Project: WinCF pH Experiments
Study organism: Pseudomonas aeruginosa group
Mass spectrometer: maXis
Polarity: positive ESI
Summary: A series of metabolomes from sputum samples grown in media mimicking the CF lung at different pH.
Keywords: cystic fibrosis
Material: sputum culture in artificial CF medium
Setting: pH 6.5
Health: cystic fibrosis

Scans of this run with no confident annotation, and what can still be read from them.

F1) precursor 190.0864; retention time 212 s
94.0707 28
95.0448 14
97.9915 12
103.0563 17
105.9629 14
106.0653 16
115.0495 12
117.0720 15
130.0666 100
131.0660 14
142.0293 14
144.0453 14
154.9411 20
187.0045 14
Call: Likely formula C11H11NO2 ([M+H]+, ion C11H12NO2+). Some main peaks are unassigned, so the spectrum may be mixed.

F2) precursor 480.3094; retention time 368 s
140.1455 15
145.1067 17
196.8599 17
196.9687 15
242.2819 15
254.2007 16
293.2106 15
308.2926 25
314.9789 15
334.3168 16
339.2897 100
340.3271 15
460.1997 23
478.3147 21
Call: Ion formula probably C23H47NO7P+.

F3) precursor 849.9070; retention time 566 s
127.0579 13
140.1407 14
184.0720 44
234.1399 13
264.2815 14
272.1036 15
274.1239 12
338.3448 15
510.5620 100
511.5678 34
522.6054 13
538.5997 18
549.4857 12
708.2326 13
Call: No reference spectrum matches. No confident formula.

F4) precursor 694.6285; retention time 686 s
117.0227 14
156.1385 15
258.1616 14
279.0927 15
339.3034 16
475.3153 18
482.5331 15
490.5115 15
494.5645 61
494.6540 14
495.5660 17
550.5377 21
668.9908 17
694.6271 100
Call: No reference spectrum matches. No confident formula. Low-mass fragments fit 156.1385 C9H18NO+.

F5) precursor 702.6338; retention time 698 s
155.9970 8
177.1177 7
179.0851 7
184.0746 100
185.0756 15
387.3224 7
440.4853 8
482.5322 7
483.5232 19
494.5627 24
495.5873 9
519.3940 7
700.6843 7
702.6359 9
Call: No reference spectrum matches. No confident formula.

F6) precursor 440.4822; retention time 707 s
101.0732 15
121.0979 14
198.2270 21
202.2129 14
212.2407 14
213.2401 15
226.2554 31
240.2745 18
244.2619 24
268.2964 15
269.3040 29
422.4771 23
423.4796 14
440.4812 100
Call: Ion formula probably C29H62NO+. Some main peaks are unassigned, so the spectrum may be mixed.

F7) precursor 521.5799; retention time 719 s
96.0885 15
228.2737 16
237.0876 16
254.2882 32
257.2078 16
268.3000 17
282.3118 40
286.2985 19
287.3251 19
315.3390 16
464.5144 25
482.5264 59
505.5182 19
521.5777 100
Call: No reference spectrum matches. No confident formula.
